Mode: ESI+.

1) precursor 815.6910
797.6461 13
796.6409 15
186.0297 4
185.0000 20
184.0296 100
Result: Best ion formula, uncertain: C47H94N2O6P+. The selected precursor is its M+2 isotope peak. tR 23.1 min.

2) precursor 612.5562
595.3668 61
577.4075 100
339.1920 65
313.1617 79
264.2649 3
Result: Best ion formula, uncertain: C37H74NO5+. Much of the strong signal is not assigned to this ion. tR 23.2 min.

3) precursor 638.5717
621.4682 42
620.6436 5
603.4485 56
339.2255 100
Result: The ion is C39H76NO5+. A better scan would help confirm this. Much of the strong signal is not assigned to this ion. tR 23.2 min.

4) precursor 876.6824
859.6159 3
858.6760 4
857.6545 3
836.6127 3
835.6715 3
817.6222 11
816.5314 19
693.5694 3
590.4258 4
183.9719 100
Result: Best ion formula, uncertain: C52H95NO7P+. A better scan would help confirm this. Much of the strong signal is not assigned to this ion. tR 23.4 min.

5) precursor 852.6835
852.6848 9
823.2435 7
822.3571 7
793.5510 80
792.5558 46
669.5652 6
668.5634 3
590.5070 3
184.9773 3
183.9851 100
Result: Best ion formula, uncertain: C50H95NO7P+. A better scan would help confirm this. Much of the strong signal is not assigned to this ion. tR 23.4 min.

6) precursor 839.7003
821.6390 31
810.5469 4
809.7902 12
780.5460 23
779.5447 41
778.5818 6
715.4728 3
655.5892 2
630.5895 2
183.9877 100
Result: Best ion formula, uncertain: C49H96N2O6P+. A better scan would help confirm this. Much of the strong signal is not assigned to this ion. tR 23.4 min.

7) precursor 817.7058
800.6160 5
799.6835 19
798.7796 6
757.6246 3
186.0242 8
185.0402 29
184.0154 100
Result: Best ion formula, uncertain: C47H96N2O6P+. The selected precursor is its M+2 isotope peak. Confidence 0.55. tR 23.7 min.

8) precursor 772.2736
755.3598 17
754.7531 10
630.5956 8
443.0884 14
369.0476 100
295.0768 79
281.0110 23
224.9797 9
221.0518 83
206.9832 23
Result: Likely siloxane background ion. A better scan would help confirm this. Confidence 0.93. tR 23.7 min.

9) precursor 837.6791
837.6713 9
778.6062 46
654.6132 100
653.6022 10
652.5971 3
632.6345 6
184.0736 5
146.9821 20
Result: Likely the lipid SM 42:1;O2 (C47H95N2O6P, [M+Na]+). Confidence 0.87. tR 23.7 min.
Peaks: 146.9821: C2H5NaO4P+ | 778.6062: C44H86NNaO6P+ (loss of C3H9N)

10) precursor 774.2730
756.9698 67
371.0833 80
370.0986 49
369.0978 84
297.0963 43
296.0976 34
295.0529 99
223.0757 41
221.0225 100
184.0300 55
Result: Likely siloxane background ion. A better scan would help confirm this. Confidence 0.93. tR 23.8 min.

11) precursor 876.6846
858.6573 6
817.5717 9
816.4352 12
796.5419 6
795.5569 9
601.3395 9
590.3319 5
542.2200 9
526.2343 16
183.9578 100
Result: Best ion formula, uncertain: C52H95NO7P+. A better scan would help confirm this. Much of the strong signal is not assigned to this ion. tR 23.9 min.

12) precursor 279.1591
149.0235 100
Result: Ion C16H23O4+, likely [M+H]+ of C16H22O4; structure open. Confidence 0.78. tR 23.9 min.
Ranked candidates for C16H22O4 [M+H]+: 0.27 Diisobutyl phthalate, CC(C)COC(=O)c1ccccc1C(=O)OCC(C)C | 0.07 Dibutyl phthalate, CCCCOC(=O)c1ccccc1C(=O)OCCCC | 0.07 Octyl hydrogen phthalate, CCCCCCCCOC(=O)c1ccccc1C(=O)O | 0.59 not listed
Peaks: 149.0235: C8H5O3+

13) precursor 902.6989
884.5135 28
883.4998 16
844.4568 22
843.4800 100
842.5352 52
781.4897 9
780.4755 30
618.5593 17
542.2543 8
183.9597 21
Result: Best ion formula, uncertain: C54H97NO7P+. A better scan would help confirm this. Much of the strong signal is not assigned to this ion. tR 23.9 min.

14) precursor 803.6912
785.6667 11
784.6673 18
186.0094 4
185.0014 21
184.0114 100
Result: Best ion formula, uncertain: C46H94N2O6P+. The selected precursor is its M+2 isotope peak. tR 24.0 min.

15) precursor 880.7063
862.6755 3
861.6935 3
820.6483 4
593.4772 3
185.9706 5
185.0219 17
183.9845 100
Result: Best ion formula, uncertain: C52H97NO7P+. The selected precursor is its M+2 isotope peak. tR 24.0 min.

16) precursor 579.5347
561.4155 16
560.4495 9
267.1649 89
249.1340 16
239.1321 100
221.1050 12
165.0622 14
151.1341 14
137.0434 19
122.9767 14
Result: The ion is C37H71O4+. A better scan would help confirm this. tR 24.1 min.

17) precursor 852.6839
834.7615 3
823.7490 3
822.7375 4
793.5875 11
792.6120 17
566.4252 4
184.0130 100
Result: Best ion formula, uncertain: C50H95NO7P+. A better scan would help confirm this. Confidence 0.77. tR 24.2 min.

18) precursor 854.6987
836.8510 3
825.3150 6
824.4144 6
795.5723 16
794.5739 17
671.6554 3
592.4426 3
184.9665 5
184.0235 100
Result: Best ion formula, uncertain: C50H97NO7P+. A better scan would help confirm this. tR 24.2 min.

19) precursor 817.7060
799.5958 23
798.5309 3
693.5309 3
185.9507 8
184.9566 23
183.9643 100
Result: Best ion formula, uncertain: C47H96N2O6P+. The selected precursor is its M+2 isotope peak. tR 24.3 min.

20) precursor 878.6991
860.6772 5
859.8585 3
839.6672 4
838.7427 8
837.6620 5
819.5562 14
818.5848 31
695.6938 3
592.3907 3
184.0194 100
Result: Best ion formula, uncertain: C52H97NO7P+. Much of the strong signal is not assigned to this ion. tR 24.3 min.

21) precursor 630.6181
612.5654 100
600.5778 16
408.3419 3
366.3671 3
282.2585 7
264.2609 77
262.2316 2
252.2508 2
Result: The ion is C42H80NO2+. A better scan would help confirm this. Much of the strong signal is not assigned to this ion. tR 24.4 min.

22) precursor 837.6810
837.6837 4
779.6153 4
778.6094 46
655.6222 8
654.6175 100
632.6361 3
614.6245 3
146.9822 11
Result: Likely the lipid SM 42:1;O2 (C47H95N2O6P, [M+Na]+). Confidence 0.82. tR 24.4 min.
Peaks: 146.9822: C2H5NaO4P+ | 778.6094: C44H86NNaO6P+ (loss of C3H9N) | 837.6837: C47H95N2NaO6P+ precursor

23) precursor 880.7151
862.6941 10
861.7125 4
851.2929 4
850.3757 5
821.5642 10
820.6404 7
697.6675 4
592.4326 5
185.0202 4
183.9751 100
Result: Best ion formula, uncertain: C52H99NO7P+. A better scan would help confirm this. tR 24.6 min.

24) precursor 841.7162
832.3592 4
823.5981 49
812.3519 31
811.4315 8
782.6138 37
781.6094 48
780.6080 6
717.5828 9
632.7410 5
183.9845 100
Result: The ion is C49H98N2O6P+. A better scan would help confirm this. Much of the strong signal is not assigned to this ion. tR 24.6 min.

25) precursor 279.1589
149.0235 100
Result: Tentatively Dibutyl phthalate, CCCCOC(=O)c1ccccc1C(=O)OCCCC or a related isomer (C16H22O4, [M+H]+). Class: Benzene and substituted derivatives. Confidence 0.52. tR 24.6 min.
Ranked candidates for C16H22O4 [M+H]+: 0.52 Dibutyl phthalate, CCCCOC(=O)c1ccccc1C(=O)OCCCC | 0.07 Diisobutyl phthalate, CC(C)COC(=O)c1ccccc1C(=O)OCC(C)C | 0.05 MEHP, CCCCC(CC)COC(=O)c1ccccc1C(=O)O | 0.36 not listed
Peaks: 149.0235: C8H5O3+

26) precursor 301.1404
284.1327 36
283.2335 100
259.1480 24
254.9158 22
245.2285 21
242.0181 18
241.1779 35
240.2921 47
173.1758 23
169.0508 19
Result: Best ion formula, uncertain: C16H22NaO4+. A better scan would help confirm this. Much of the strong signal is not assigned to this ion. tR 24.7 min.

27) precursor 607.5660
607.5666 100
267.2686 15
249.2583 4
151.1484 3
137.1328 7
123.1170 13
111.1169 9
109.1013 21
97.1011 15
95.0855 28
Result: The ion is C39H75O4+. Confidence 1.00. tR 24.9 min.
Peaks: 95.0855: C7H11+ | 97.1011: C7H13+ | 109.1013: C8H13+ | 111.1169: C8H15+ | 123.1170: C9H15+ | 137.1328: C10H17+ | 151.1484: C11H19+ | 249.2583: C18H33+ | 267.2686: C18H35O+ | 607.5666: C39H75O4+ precursor

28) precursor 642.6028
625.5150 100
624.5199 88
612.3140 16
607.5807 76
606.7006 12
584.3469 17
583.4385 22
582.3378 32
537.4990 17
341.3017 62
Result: Best ion formula, uncertain: C39H80NO5+. tR 25.0 min.

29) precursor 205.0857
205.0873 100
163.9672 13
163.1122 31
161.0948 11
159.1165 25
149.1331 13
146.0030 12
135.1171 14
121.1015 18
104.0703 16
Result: Best ion formula, uncertain: C12H13O3+. A better scan would help confirm this. tR 25.0 min.

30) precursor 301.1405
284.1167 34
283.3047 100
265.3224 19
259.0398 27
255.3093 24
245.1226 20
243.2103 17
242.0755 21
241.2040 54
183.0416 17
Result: Best ion formula, uncertain: C16H22NaO4+. A better scan would help confirm this. Much of the strong signal is not assigned to this ion. tR 25.1 min.

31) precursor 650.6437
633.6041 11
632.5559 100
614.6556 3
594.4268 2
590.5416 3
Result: The ion is C42H84NO3+. A better scan would help confirm this. Much of the strong signal is not assigned to this ion. tR 25.1 min.

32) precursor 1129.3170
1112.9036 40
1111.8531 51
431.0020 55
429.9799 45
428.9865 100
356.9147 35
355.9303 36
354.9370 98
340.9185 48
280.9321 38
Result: Likely siloxane background ion. A better scan would help confirm this. Confidence 0.93. tR 25.3 min.

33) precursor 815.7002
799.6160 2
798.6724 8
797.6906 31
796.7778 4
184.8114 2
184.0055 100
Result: Best ion formula, uncertain: C47H96N2O6P+. A better scan would help confirm this. tR 25.4 min.

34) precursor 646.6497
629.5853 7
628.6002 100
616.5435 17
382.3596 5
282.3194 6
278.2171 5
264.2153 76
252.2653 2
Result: The ion is C43H84NO2+. A better scan would help confirm this. Much of the strong signal is not assigned to this ion. tR 25.6 min.

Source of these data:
Species: Homo sapiens
MS platform: LTQ Velos ETD
Study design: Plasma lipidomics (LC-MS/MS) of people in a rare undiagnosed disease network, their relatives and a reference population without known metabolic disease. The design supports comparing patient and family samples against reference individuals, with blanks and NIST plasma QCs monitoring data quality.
Material: blood plasma
Clinical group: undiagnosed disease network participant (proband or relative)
Method: LC-MS/MS lipidomics positive mode
Project: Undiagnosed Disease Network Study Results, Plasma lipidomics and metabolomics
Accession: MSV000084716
